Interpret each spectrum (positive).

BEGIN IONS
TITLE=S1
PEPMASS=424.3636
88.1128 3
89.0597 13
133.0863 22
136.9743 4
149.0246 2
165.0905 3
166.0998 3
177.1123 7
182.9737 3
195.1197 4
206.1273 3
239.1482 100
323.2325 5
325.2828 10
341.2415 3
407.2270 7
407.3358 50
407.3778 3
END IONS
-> Low-mass fragments fit 133.0863 C6H13O3+, 89.0597 C4H9O2+. Commonly read as 133.0863 (polyethylene glycol unit), though other structures fit. Formula: undetermined. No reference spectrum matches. RT = 235 s

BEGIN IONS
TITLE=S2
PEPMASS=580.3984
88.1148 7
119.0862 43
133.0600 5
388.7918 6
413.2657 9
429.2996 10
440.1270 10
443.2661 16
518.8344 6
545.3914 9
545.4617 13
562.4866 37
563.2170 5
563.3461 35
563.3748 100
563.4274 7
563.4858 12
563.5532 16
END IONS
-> Neutral losses: NH3 to 563.3748. Low-mass fragments fit 119.0862 C9H11+. Formula: undetermined. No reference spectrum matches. RT = 236 s

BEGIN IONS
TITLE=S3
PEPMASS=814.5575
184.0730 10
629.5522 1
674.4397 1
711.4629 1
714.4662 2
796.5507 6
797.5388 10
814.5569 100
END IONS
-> C44H81NO10P+; most likely C44H80NO10P as [M+H]+. No structure assigned. Likely class: Glycerophospholipids. RT = 239 s.
Annotated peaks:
- 184.0730: C5H15NO4P+
- 629.5522: C41H73O4+ (loss of C3H8NO6P)
- 674.4397: C35H65NO9P+ (loss of C9H16O)
- 714.4662: C38H69NO9P+ (loss of C6H12O)
- 796.5507: C44H79NO9P+ (loss of H2O)
- 814.5569: precursor

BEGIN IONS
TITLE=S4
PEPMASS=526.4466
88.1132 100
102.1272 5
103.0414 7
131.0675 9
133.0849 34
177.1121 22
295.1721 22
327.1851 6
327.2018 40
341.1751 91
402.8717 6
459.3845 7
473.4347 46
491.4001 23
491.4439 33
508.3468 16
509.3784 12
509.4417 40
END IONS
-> Low-mass fragments fit 102.1272 C6H16N+. Formula: undetermined. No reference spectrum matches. RT = 241 s

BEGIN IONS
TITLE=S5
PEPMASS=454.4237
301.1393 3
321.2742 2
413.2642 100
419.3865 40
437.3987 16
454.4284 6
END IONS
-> C28H56NO3+; most likely C28H52O3 as [M+NH4]+. No structure assigned. Some main peaks are unassigned, so the spectrum may be mixed. RT = 271 s

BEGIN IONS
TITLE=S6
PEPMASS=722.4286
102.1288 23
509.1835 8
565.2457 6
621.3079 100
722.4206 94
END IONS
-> Low-mass fragments fit 102.1288 C6H16N+. Ranked ion formulas (unconfirmed): C35H64NO14+ 0.18. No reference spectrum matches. RT = 280 s

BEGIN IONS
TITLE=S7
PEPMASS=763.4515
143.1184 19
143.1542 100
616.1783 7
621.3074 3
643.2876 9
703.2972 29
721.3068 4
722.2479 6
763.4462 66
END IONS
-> Low-mass fragments fit 143.1542 C8H19N2+, 143.1184 C7H15N2O+. Formula: undetermined. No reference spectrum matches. RT = 282 s

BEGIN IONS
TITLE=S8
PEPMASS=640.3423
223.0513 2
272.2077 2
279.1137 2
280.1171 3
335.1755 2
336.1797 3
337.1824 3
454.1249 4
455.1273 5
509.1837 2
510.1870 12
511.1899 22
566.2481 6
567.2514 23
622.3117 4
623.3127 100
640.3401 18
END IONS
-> Formula: undetermined. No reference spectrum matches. RT = 283 s

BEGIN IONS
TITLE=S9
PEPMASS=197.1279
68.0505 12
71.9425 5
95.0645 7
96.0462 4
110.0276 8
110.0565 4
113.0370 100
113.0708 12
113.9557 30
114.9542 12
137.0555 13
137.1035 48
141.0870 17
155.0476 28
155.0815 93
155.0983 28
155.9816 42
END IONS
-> Neutral losses: C3H6 to 155.0815. Low-mass fragments fit 113.0708 C5H9N2O+, 68.0505 C4H6N+. Formula: undetermined. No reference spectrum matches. RT = 306 s

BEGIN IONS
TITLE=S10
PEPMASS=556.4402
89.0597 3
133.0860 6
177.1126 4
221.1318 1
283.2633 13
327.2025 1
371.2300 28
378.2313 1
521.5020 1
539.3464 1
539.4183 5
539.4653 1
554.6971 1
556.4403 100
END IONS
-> Tentatively Octaethylene glycol monododecyl ether, CCCCCCCCCCCCOCCOCCOCCOCCOCCOCCOCCOCCO or a related isomer (C28H58O9, [M+NH4]+). Likely class: Organooxygen compounds. RT = 307 s.
Candidates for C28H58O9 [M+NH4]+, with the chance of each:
- Octaethylene glycol monododecyl ether, CCCCCCCCCCCCOCCOCCOCCOCCOCCOCCOCCOCCO (40%)
- none of these (60%)
Annotated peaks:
- 89.0597: C4H9O2+
- 133.0860: C6H13O3+
- 177.1126: C8H17O4+
- 283.2633: C18H35O2+
- 327.2025: C14H31O8+
- 371.2300: C16H35O9+ (loss of C12H27N)
- 539.4183: C28H59O9+ (loss of NH3)
- 556.4403: precursor

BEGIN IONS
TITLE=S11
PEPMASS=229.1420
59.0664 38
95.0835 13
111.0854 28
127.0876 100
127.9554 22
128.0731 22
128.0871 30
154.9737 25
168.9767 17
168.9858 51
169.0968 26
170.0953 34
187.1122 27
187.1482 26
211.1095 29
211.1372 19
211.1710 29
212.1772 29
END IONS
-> Tentative composition C12H21O4+. This spectrum alone may not be enough to confirm it. Some main peaks are unassigned, so the spectrum may be mixed. RT = 308 s

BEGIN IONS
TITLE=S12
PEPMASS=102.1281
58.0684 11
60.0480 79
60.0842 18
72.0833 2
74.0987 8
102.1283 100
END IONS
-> Tentative composition C6H16N+. Some main peaks are unassigned, so the spectrum may be mixed. RT = 317 s

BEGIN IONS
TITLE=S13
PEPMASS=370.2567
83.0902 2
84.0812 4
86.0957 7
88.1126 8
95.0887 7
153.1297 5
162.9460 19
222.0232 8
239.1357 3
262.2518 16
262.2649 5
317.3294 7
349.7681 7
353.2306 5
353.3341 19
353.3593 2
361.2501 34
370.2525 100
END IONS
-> Neutral losses: NH3 to 353.2306. Low-mass fragments fit 88.1126 C5H14N+, 86.0957 C5H12N+, 84.0812 C5H10N+. Commonly read as 86.0957 (leucine or isoleucine immonium), though other structures fit. Formula: undetermined. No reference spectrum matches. RT = 324 s

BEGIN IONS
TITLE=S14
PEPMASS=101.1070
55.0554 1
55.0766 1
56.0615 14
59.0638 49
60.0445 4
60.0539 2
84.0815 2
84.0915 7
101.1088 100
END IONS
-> Tentative composition C5H13N2+. This spectrum alone may not be enough to confirm it. RT = 327 s

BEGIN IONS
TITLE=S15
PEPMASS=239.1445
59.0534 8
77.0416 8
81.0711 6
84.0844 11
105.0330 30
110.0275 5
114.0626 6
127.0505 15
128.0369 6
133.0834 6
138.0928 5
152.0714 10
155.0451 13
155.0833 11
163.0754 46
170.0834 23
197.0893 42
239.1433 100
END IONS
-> Formula: undetermined. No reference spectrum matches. RT = 329 s

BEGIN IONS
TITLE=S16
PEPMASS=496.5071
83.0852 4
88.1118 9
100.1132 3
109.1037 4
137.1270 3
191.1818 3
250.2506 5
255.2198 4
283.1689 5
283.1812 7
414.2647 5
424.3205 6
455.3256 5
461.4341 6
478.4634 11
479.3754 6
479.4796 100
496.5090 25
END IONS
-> Tentative composition C32H66NO2+. RT = 345 s.
Annotated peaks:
- 88.1118: C5H14N+
- 479.4796: C32H63O2+ (loss of NH3)
- 496.5090: precursor

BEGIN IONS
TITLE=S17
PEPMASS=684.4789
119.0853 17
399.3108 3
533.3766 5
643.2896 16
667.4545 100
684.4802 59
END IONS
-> Neutral losses: NH3 to 667.4545. Low-mass fragments fit 119.0853 C9H11+. Formula: undetermined. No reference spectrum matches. RT = 345 s

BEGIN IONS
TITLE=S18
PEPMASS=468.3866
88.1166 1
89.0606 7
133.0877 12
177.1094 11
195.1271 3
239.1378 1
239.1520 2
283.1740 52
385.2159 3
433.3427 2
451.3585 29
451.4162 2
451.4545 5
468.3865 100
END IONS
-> Tentative composition C24H54NO7+. This spectrum alone may not be enough to confirm it. RT = 353 s.
Annotated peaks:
- 283.1740: C12H27O7+ (loss of C12H27N)
- 468.3865: precursor

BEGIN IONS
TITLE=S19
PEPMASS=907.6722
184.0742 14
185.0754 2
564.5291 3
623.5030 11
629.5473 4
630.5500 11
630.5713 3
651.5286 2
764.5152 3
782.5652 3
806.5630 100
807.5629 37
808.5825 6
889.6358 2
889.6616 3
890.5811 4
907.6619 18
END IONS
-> A weak lead: Hex2Cer 36:1;O2, C48H91NO13, [M+NH4]+. RT = 378 s.
Annotated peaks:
- 184.0742: C9H12O4+•
- 629.5473: C36H73N2O6+
- 806.5630: C42H80NO13+ (loss of C6H15N)
- 807.5629: C41H79N2O13+ (loss of C7H16)
- 808.5825: C42H82NO13+ (loss of C6H13N)

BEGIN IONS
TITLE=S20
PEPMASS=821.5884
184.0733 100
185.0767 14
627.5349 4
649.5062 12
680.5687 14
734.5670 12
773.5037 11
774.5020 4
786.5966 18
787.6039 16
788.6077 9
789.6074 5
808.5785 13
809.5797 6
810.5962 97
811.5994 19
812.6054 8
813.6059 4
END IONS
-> Neutral losses: H2S to 787.6039, C2H8NO4P to 680.5687. Formula: undetermined. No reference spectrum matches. RT = 422 s

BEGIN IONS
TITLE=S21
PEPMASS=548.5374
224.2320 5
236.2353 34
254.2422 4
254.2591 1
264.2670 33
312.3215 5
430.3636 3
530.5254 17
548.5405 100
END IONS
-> The ion is C36H70NO2+. Another ion of the same compound would help confirm this. RT = 446 s

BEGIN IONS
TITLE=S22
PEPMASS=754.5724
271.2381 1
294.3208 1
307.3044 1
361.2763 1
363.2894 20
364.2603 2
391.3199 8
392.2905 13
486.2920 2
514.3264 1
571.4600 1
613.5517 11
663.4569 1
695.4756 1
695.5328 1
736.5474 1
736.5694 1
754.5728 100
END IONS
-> A weak lead: PE O-38:4, C43H80NO7P, [M+H]+. RT = 455 s.
Annotated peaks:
- 363.2894: C23H39O3+
- 364.2603: C18H39NO4P+
- 391.3199: C25H43O3+
- 392.2905: C20H43NO4P+
- 613.5517: C41H73O3+ (loss of C2H8NO4P)
- 754.5728: precursor

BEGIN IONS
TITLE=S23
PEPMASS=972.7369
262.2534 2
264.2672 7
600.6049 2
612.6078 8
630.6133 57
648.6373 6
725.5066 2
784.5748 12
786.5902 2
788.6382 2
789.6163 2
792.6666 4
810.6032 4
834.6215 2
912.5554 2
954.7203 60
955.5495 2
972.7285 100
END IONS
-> A weak lead: Hex2Cer 42:2;O2, C54H101NO13, [M+H]+. RT = 461 s.
Annotated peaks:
- 264.2672: C18H34N+
- 612.6078: C42H78NO+
- 784.5748: C40H82NO13+ (loss of C14H20)
- 786.5902: C40H84NO13+ (loss of C14H18)
- 792.6666: C48H90NO7+ (loss of C6H12O6)
- 810.6032: C46H84NO10+ (loss of C8H18O3)
- 954.7203: C54H100NO12+ (loss of H2O)
- 972.7285: precursor

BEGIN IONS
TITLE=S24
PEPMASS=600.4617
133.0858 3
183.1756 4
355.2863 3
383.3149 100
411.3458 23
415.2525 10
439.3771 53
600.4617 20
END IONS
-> Ranked ion formulas (unconfirmed): C37H62NO5+ 0.78. If right, neutral C37H58O5, [M+NH4]+. Assuming C37H62NO5+: fragment formulas: 439.3771 C27H51O4+, 411.3458 C25H47O4+, 383.3149 C23H43O4+, 183.1756 C12H23O+. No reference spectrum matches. RT = 462 s

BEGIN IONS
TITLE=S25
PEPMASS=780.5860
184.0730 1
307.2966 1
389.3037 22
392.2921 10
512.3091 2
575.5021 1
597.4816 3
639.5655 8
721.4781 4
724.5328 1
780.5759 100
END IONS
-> A weak lead: PE O-40:5, C45H82NO7P, [M+H]+. RT = 465 s.
Annotated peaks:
- 389.3037: C25H41O3+
- 597.4816: C32H70O7P+ (loss of C13H13N)

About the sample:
Sample origin: Homo sapiens
Material: postmortem serum
Method: positive mode
Clinical group: Sudden Infant Death Syndrome
Title: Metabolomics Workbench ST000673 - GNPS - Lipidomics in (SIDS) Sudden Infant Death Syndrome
Tags: Metabolomics Workbench, ST000673, MS analysis
